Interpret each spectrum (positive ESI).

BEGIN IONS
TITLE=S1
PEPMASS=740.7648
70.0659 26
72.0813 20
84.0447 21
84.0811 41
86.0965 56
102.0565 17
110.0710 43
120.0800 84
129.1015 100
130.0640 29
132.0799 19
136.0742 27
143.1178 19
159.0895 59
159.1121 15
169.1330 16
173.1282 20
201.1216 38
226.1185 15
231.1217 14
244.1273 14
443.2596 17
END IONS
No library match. Formula: undetermined. Fragments with one fitting formula: 169.1330 C9H17N2O+, 143.1178 C7H15N2O+, 132.0799 C9H10N+, 130.0640 C9H8N+, 86.0965 C5H12N+, 84.0811 C5H10N+, 84.0447 C4H6NO+. Often a marker: 130.0640 (indole methylene), 86.0965 (leucine or isoleucine immonium), 84.0811 (lysine or pipecolate immonium); isomers are possible. tR 5.5 min.

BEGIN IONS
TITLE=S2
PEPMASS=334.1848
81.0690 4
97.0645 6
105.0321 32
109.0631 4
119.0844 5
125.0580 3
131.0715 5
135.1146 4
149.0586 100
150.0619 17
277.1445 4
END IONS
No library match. Formula: undetermined. Fragments with one fitting formula: 97.0645 C6H9O+. tR 5.7 min.

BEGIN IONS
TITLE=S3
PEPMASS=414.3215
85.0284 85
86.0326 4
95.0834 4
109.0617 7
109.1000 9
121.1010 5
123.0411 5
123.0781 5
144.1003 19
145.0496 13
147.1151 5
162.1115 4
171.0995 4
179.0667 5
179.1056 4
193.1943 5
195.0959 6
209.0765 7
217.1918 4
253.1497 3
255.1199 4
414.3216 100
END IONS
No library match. Formula: undetermined. Fragments with one fitting formula: 147.1151 C11H15+, 121.1010 C9H13+, 109.1000 C8H13+, 85.0284 C4H5O2+. tR 5.7 min.

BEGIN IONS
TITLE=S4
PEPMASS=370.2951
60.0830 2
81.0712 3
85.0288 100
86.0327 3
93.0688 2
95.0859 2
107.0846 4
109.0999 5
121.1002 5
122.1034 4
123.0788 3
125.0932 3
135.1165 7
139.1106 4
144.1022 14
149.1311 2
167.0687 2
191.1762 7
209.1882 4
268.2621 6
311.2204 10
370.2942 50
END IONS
Composition C21H40NO4+; not identified further. Likely class: Fatty Acyls. A better scan would help confirm this. (p = 0.93). tR 5.8 min.
Assigned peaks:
370.2942: C21H40NO4+ precursor
311.2204: C18H31O4+ (loss of C3H9N)
268.2621: C17H34NO+
209.1882: C14H25O+
135.1165: C10H15+
121.1002: C9H13+
109.0999: C8H13+
85.0288: C4H5O2+

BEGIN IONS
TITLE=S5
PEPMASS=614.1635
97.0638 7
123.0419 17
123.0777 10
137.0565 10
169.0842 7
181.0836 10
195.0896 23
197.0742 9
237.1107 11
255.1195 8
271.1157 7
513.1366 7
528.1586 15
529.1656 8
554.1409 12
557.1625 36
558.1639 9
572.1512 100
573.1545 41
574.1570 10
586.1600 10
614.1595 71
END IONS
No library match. Formula: undetermined. Precursor loses C2H2O to 572.1512, C2H4O2 to 554.1409. tR 5.8 min.

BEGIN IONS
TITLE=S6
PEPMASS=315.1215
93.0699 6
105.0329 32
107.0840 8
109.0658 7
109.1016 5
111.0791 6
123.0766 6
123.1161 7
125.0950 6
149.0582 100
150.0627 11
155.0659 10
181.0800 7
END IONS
Likely Diethylene glycol dibenzoate, O=C(OCCOCCOC(=O)c1ccccc1)c1ccccc1 or a close isomer (C18H18O5, [M+H]+). (p = 0.85). tR 6.0 min.
Assigned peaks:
149.0582: C9H9O2+
125.0950: C8H13O+
111.0791: C7H11O+
107.0840: C8H11+
105.0329: C7H5O+
93.0699: C7H9+
Candidates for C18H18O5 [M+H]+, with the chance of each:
Diethylene glycol dibenzoate, O=C(OCCOCCOC(=O)c1ccccc1)c1ccccc1: 40%
not listed: 60%

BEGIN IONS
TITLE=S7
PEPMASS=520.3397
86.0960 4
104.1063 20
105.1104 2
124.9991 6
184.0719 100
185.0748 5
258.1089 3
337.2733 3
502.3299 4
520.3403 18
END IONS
C26H51NO7P+; most likely C26H50NO7P as [M+H]+. No structure assigned. Likely class: Glycerophospholipids. (p = 0.98). tR 6.3 min.
Assigned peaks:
520.3403: C26H51NO7P+ precursor
184.0719: C5H15NO4P+
124.9991: C2H6O4P+
104.1063: C5H14NO+

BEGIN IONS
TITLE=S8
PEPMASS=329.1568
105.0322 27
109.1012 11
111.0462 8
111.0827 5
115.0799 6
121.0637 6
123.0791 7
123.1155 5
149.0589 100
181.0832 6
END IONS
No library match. Candidate ion formulas, none certain: C16H25O7+ (score 0.75, explains 72%). The first would be C16H24O7 as [M+H]+. Under C16H25O7+: fragments: 149.0589 C9H9O2+, 123.1155 C9H15+, 123.0791 C8H11O+, 121.0637 C8H9O+, 109.1012 C8H13+, 105.0322 C7H5O+. tR 6.3 min.

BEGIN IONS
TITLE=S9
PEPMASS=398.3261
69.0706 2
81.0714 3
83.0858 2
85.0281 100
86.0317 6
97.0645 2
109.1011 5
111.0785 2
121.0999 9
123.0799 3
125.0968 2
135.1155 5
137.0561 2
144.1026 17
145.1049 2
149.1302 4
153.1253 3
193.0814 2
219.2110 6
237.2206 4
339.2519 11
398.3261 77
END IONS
Best ion formula, uncertain: C23H44NO4+. (p = 0.80). tR 6.3 min.
Assigned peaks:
398.3261: C23H44NO4+ precursor
339.2519: C20H35O4+ (loss of C3H9N)
237.2206: C16H29O+
135.1155: C10H15+
121.0999: C9H13+
109.1011: C8H13+
85.0281: C4H5O2+

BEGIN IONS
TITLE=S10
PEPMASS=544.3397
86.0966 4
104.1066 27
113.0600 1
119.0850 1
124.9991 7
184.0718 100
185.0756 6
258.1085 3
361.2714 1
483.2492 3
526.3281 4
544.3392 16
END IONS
Likely the lipid LPC 20:4 (C28H50NO7P, [M+H]+). (p = 0.89). tR 6.3 min.
Assigned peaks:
544.3392: C28H51NO7P+ precursor
184.0718: C5H15NO4P+
124.9991: C2H6O4P+
104.1066: C5H14NO+

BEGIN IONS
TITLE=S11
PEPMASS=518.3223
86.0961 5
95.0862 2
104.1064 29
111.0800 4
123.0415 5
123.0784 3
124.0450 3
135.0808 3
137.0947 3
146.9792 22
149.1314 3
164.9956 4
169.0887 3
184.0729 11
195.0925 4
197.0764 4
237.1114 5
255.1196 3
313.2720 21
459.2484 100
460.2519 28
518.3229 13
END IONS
Composition C24H50NNaO7P+; not identified further. tR 6.5 min.

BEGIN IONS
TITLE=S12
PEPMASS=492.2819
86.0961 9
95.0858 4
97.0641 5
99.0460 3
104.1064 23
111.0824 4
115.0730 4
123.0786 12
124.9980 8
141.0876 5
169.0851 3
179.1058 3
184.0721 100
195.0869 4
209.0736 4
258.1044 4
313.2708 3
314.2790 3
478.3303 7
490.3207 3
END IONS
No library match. Formula: undetermined. Fragments with one fitting formula: 104.1064 C5H14NO+, 86.0961 C5H12N+. Often a marker: 104.1064 (choline); isomers are possible. tR 6.6 min.

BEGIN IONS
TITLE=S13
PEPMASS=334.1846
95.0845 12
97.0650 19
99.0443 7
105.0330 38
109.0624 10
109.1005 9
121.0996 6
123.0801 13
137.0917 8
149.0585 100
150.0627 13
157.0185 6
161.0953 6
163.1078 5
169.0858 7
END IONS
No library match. Formula: undetermined. Fragments with one fitting formula: 123.0801 C8H11O+, 121.0996 C9H13+, 109.1005 C8H13+, 97.0650 C6H9O+, 95.0845 C7H11+. tR 7.2 min.

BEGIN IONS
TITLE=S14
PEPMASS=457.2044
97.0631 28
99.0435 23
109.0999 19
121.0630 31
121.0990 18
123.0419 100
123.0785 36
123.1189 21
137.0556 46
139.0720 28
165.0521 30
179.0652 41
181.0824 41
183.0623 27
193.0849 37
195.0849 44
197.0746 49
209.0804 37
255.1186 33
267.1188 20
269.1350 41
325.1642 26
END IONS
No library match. Formula: undetermined. Precursor loses C5H8O4 to 325.1642. Fragments with one fitting formula: 109.0999 C8H13+, 99.0435 C5H7O2+. tR 7.9 min.

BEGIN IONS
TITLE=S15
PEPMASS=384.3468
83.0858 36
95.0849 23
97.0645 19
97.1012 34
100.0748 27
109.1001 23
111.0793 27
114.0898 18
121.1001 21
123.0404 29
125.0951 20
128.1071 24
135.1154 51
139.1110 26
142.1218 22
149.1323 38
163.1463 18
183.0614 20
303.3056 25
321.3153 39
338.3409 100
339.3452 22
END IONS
Best ion formula, uncertain: C23H46NO3+. (p = 0.77). tR 8.5 min.
Assigned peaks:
338.3409: C22H44NO+ (loss of CH2O2)
163.1463: C12H19+
149.1323: C11H17+
142.1218: C8H16NO+
139.1110: C9H15O+
135.1154: C10H15+
128.1071: C7H14NO+
125.0951: C8H13O+
121.1001: C9H13+
114.0898: C6H12NO+
111.0793: C7H11O+
109.1001: C8H13+
100.0748: C5H10NO+
97.1012: C7H13+
97.0645: C6H9O+
95.0849: C7H11+
83.0858: C6H11+

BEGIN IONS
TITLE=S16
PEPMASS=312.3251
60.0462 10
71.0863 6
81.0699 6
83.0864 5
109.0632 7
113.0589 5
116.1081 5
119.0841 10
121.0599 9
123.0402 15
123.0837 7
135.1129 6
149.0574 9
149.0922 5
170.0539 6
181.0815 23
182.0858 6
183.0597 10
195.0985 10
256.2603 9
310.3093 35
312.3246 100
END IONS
Best ion formula, uncertain: C20H42NO+. A better scan would help confirm this. tR 9.1 min.

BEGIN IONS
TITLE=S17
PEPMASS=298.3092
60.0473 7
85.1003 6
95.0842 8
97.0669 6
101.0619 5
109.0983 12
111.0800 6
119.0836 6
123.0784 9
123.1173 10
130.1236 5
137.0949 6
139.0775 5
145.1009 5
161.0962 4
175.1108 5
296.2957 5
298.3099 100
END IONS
Best ion formula, uncertain: C19H40NO+. A better scan would help confirm this. tR 9.2 min.

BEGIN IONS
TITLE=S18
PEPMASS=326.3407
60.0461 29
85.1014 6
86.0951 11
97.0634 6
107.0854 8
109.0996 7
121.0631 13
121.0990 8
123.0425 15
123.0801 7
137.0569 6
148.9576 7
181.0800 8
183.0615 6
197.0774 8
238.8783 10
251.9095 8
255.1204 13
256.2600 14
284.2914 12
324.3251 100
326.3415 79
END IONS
C21H44NO+; most likely C21H43NO as [M+H]+. No structure assigned. tR 9.2 min.

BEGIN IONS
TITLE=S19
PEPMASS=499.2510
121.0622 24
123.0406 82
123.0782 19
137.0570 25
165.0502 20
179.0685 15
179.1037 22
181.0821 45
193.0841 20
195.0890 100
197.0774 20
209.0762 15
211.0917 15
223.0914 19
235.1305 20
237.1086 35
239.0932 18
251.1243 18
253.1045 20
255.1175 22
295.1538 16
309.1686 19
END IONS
Best ion formula, uncertain: C23H40NaO10+. (p = 0.52). tR 9.5 min.
Assigned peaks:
309.1686: C17H25O5+
255.1175: C11H20NaO5+
253.1045: C13H17O5+
251.1243: C12H20NaO4+
237.1086: C11H18NaO4+
235.1305: C14H19O3+
223.0914: C10H16NaO4+
211.0917: C9H16NaO4+
209.0762: C9H14NaO4+
197.0774: C8H14NaO4+
193.0841: C11H13O3+
181.0821: C8H14NaO3+
179.1037: C9H16NaO2+
179.0685: C10H11O3+
165.0502: C7H10NaO3+
137.0570: C6H10NaO2+
123.0406: C5H8NaO2+
121.0622: C6H10NaO+

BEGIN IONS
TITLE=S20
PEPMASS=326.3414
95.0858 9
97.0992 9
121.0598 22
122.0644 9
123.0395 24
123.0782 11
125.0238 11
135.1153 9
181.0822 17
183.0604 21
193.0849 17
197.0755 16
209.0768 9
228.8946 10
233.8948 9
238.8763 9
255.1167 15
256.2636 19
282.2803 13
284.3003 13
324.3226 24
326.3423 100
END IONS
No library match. Formula: undetermined. Fragments with one fitting formula: 95.0858 C7H11+. tR 9.7 min.

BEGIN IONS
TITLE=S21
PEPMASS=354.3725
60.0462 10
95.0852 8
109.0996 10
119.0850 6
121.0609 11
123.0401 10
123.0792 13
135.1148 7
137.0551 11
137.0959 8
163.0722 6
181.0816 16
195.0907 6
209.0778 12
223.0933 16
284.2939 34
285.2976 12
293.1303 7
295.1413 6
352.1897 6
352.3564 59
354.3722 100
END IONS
Best ion formula, uncertain: C23H48NO+. tR 9.8 min.

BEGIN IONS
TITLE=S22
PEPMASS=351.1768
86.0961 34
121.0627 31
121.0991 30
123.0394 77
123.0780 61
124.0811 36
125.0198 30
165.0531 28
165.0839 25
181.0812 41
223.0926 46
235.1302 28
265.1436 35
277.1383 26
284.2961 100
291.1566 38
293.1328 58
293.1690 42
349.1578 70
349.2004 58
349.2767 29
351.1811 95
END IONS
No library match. Formula: undetermined. Precursor loses C2H4O2 to 291.1566. Fragments with one fitting formula: 86.0961 C5H12N+. Often a marker: 86.0961 (leucine or isoleucine immonium); isomers are possible. tR 9.8 min.

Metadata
Sample origin: Rattus sp.
Acquired on: maXis
Preparation in this study: C18 reversed-phase UHPLC with Bruker maXis Impact, positive polarity LC-MS/MS.
Material: pelvic floor muscle
Extract: dilution 1X
Data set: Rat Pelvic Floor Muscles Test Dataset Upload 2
